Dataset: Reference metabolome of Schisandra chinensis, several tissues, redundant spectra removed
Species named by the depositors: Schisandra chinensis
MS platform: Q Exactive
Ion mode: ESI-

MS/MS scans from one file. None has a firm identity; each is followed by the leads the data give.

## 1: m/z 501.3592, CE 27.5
strong (>30%): 501.3589 [C31H49O5- precursor]
medium (5-30%): 487.3430 [C30H47O5- loss of CH2]
weak (<5%): 57.0345 [C3H5O-] 69.0815 144.0152 178.1363 [C12H18O-•] 229.2700 232.8906 270.2443 469.3322 [C30H45O4- loss of CH4O]
Result: Ion formula probably C31H49O5-. Estimated probability 0.87.

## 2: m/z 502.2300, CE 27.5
strong (>30%): 223.1341 [C13H19O3-]
medium (5-30%): 59.0138 [C2H3O2-] 71.0137 [C3H3O2-] 89.0244 [C3H5O3-] 101.0245 [C4H5O3-] 173.0454 [C7H9O5-] 195.1391 [C12H19O2-] 205.1231 [C13H17O2-] 224.1375 253.0928 [C9H17O8-] 459.2239 [C22H35O10- loss of HNCO]
weak (<5%): 327.1832
Result: Ion formula probably C23H36NO11-. Estimated probability 0.60.

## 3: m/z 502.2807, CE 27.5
strong (>30%): 57.0345 [C3H5O-] 99.0453 [C5H7O2-] 299.2022 [C20H27O2-] 343.1910 [C21H27O4-] 383.2229 [C24H31O4-] 401.2339 [C24H33O5-]
medium (5-30%): 58.0377 59.0139 [C2H3O2-] 61.9882 138.0677 146.0368 [C9H6O2-•] 276.0837 305.2187 339.2311 375.3461 382.2777 458.3321 459.3505 484.3118
Result: Ion formula probably C28H40NO7-. Estimated probability 0.73.

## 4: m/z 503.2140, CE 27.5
strong (>30%): 59.0139 [C2H3O2-] 281.1396 [C15H21O5-]
medium (5-30%): 71.0140 [C3H3O2-] 83.0499 [C5H7O-] 85.0295 [C4H5O2-] 87.0090 [C3H3O3-] 89.0245 [C3H5O3-] 101.0244 [C4H5O3-] 123.0817 [C8H11O-] 134.0373 135.0456 [C8H7O2-] 171.1182 [C13H15-] 193.0518 [C10H9O4-] 237.1507 [C14H21O3-] 305.1382
weak (<5%): 55.9158 137.0246 [C7H5O3-] 161.0244 [C9H5O3-] 179.0348 [C9H7O4-] 204.0226 300.7668 323.1485
Result: Likely CC(C=CC1(O)C2(C)COC1(C)CC(O)C2)=CC(=O)OC1OC(CO)C(O)C(O)C1O or a close isomer (C21H32O10, [M+CH3COO]-). Estimated probability 0.76.
Structure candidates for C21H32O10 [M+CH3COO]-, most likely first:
  CC(C=CC1(O)C2(C)COC1(C)CC(O)C2)=CC(=O)OC1OC(CO)C(O)C(O)C1O (29%)
  dihydrophaseic acid 4-O-glucoside, CC(C=CC1(O)C2(C)COC1(C)CC(OC1OC(CO)C(O)C(O)C1O)C2)=CC(=O)O (12%)
  CC1C2(OC3OC(CO)C(O)C(O)C3O)CC34CC(=O)OC3(CC(O)C4C)C1(C)CO2 (3%)
  other (56%)

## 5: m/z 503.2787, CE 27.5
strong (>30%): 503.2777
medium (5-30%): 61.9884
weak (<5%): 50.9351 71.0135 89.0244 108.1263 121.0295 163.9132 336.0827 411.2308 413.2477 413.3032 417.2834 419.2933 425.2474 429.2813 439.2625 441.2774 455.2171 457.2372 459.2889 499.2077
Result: Mass differences fit CO2 to 459.2889, C2H6O to 457.2372, CH2O2 + H2O to 439.2625. Fragments with one fitting formula: 89.0244 C3H5O3-, 71.0135 C3H3O2-. Commonly read as 89.0244 (lactate), though other structures fit. No confident formula. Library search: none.

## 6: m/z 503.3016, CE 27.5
strong (>30%): 59.0138 [C2H3O2-]
medium (5-30%): 71.0139 [C3H3O2-] 385.2391 [C24H33O4-]
weak (<5%): 341.2512
Result: Ion formula probably C29H43O7-. Estimated probability 0.79.

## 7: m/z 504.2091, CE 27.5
strong (>30%): 59.0138 [C2H3O2-] 68.9859 68.9902 71.0139 [C3H3O2-] 89.0245 [C3H5O3-] 101.0246 [C4H5O3-] 120.9967 149.0458 [C5H9O5-] 461.2032 [C21H33O11- loss of HNCO]
medium (5-30%): 61.9883 73.0295 [C3H5O2-] 85.0297 [C4H5O2-] 99.0089 [C4H3O3-] 113.0245 [C5H5O3-] 125.0243 [C6H5O3-] 131.0356 [C5H7O4-] 151.0042 161.0459 [C6H9O5-] 271.0255 300.0287 301.0358 329.1608 [C16H25O7-]
Result: Ion formula probably C22H34NO12-. Estimated probability 0.82.

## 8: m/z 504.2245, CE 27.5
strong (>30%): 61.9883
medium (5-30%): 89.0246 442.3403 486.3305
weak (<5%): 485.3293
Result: Fragments with one fitting formula: 89.0246 C3H5O3-. Formula candidates: C26H34NO9- 0.72. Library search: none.

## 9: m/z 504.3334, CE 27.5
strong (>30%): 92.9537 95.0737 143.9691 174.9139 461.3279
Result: Ion formula probably C29H46NO6-.

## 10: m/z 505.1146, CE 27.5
strong (>30%): 121.0297 [C7H5O2-]
medium (5-30%): 313.0710 417.0985 [C24H17O7- loss of C3H4O3] 505.1135 [C27H21O10- precursor]
Result: Ion formula probably C27H21O10-. Estimated probability 0.66.

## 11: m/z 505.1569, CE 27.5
strong (>30%): 59.0139 [C2H3O2-] 61.9883 71.0139 [C3H3O2-] 88.9880 [C2HO4-] 89.0244 [C3H5O3-] 101.0244 [C4H5O3-] 125.0245 [C6H5O3-] 151.0402 [C8H7O3-]
medium (5-30%): 57.0344 [C3H5O-] 73.0295 [C3H5O2-] 85.0295 [C4H5O2-] 87.0089 [C3H3O3-] 96.9600 103.0401 [C4H7O3-] 119.0349 [C4H7O4-] 123.0447 [C7H7O2-] 137.0243 [C7H5O3-] 145.0618 191.0562 [C7H11O6-] 283.1535 293.0887 [C11H17O9-] 307.1043 [C12H19O9-]
Result: The ion is C21H29O14-. Estimated probability 1.00.

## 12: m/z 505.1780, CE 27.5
strong (>30%): 191.0562 [C7H11O6-]
medium (5-30%): 85.0296 [C4H5O2-]
Result: Ion formula probably C18H33O16-. Estimated probability 0.83.

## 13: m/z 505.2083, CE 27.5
strong (>30%): 136.0168 [C7H4O3-•] 151.0403 [C8H7O3-] 343.1552 [C20H23O5-]
medium (5-30%): 109.0296 [C6H5O2-] 123.0089 124.0166 165.0561 [C9H9O3-] 175.0767 [C11H11O2-] 328.1312 [C19H20O5-•] 344.1595
weak (<5%): 71.0139 [C3H3O2-] 137.0252 [C7H5O3-] 191.0717 [C11H11O3-]
Result: [M-H]- of C26H34O10; a weak lead is COc1cc(C2OC(c3ccc(OC4OC(CO)C(O)C(O)C4O)c(OC)c3)C(C)C2C)ccc1O or something close to it. Estimated probability 0.50.
Structure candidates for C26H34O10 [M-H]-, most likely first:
  COc1cc(C2OC(c3ccc(OC4OC(CO)C(O)C(O)C4O)c(OC)c3)C(C)C2C)ccc1O (13%)
  other (87%)

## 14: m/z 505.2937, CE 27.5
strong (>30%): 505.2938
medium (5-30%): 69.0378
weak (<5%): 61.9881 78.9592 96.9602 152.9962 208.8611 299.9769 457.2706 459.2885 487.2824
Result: Ion formula probably C25H46O8P-.

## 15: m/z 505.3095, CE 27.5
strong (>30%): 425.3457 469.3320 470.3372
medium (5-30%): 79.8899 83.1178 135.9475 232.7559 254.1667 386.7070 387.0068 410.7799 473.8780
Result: The ion is C30H46ClO4-.

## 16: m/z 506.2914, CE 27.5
strong (>30%): 281.2489 [C18H33O2-]
medium (5-30%): 78.9591 [O3P-] 152.9958 [C3H6O5P-] 279.2331 [C18H31O2-] 282.2523
Result: Likely formula C24H46NO8P ([M-H]-, ion C24H45NO8P-). Likely class: Glycerophospholipids. Estimated probability 0.70.
Structure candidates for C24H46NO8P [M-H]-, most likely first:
  CCCCCCCCC=CCCCCCCCC(=O)OCC(O)COP(=O)(O)OCCNC=O (in silico) (7%)
  CCCCCCCCC=CCCCCCCCC(=O)OCC(C)OP(=O)(O)OCC(N)C(=O)O (4%)
  other (89%)

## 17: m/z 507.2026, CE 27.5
strong (>30%): 121.0297 [C7H5O2-]
Result: Ion formula probably C29H31O8-. Estimated probability 0.51.

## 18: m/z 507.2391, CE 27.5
strong (>30%): 59.0138 [C2H3O2-] 71.0139 [C3H3O2-] 229.0871 [C14H13O3-] 230.0946 [C14H14O3-•] 489.2285 [C30H33O6- loss of H2O] 507.2405 [C30H35O7- precursor]
medium (5-30%): 89.0245 [C3H5O3-] 101.0245 [C4H5O3-] 113.0247 [C5H5O3-] 119.0351 [C4H7O4-] 187.0767 [C12H11O2-] 201.0562 [C12H9O3-] 201.0918 [C13H13O2-] 202.0631 [C12H10O3-•] 211.1123 [C15H15O-] 383.2410 410.1584 427.2284 [C29H31O3- loss of CH4O4] 445.2387 [C29H33O4- loss of CH2O3] 447.2190 [C28H31O5- loss of C2H4O2] 463.2567 490.2354 [C30H34O6-•]
Result: Ion formula probably C30H35O7-. Estimated probability 0.84.

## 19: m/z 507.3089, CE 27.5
strong (>30%): 507.3103 [C25H48O8P- precursor]
medium (5-30%): 121.0297 [C7H5O2-] 152.9960 [C3H6O5P-] 279.2328 [C18H31O2-]
weak (<5%): 78.9591 [O3P-] 122.0329 171.0039 279.2629 280.2367 312.2230 391.2287 411.2885 [C20H44O6P- loss of C5H4O2] 489.2979
Result: Ion formula probably C25H48O8P-. Estimated probability 0.64.

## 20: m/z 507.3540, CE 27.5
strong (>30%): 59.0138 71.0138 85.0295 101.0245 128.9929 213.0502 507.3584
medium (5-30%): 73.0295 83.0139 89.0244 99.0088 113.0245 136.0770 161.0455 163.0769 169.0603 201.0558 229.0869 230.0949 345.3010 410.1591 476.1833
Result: Mass differences fit C6H10O5 to 345.3010. Fragments with one fitting formula: 161.0455 C6H9O5-, 136.0770 C8H10NO-, 113.0245 C5H5O3-, 101.0245 C4H5O3-, 99.0088 C4H3O3-, 89.0244 C3H5O3-, 85.0295 C4H5O2-, 83.0139 C4H3O2-, 73.0295 C3H5O2-, 71.0138 C3H3O2-, 59.0138 C2H3O2-. Commonly read as 161.0455 (hexose fragment), 113.0245 (hexuronic acid or hexose fragment), 89.0244 (lactate), though other structures fit. No confident formula. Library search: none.

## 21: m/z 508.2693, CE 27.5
strong (>30%): 311.2231 [C18H31O4-] 508.2686 [C23H43NO9P- precursor]
medium (5-30%): 78.9592 [O3P-] 197.1184 [C11H17O3-] 211.1339 [C12H19O3-] 214.0487 [C5H13NO6P-] 293.2124 [C18H29O3-] 312.2268
weak (<5%): 140.0124 [C2H7NO4P-] 169.1240 [C10H17O2-] 181.1240 [C11H17O2-] 199.1339 [C11H19O3-] 465.2652
Result: A weak lead: LPE 18:2;O2, C23H44NO9P, [M-H]-. Estimated probability 0.66.

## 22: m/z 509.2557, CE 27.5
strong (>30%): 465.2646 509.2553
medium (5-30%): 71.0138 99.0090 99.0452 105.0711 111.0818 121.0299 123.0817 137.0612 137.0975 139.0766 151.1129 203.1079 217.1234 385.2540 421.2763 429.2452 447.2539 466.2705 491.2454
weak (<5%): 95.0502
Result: Mass differences fit H2O to 491.2454. Formula candidates: C30H37O7- 0.69. The first would be C30H38O7 as [M-H]-. If C30H37O7-: fragment formulas: 491.2454 C30H35O6-, 465.2646 C29H37O5-, 447.2539 C29H35O4-, 429.2452 C29H33O3-, 421.2763 C28H37O3-, 385.2540 C28H33O-, 217.1234 C14H17O2-, 203.1079 C13H15O2-, 151.1129 C10H15O-, 139.0766 C8H11O2-, 137.0975 C9H13O-, 137.0612 C8H9O2-, 123.0817 C8H11O-, 121.0299 C7H5O2-, 111.0818 C7H11O-, 105.0711 C8H9-, 99.0452 C5H7O2-, 99.0090 C4H3O3-, 95.0502 C6H7O-, 71.0138 C3H3O2-. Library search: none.
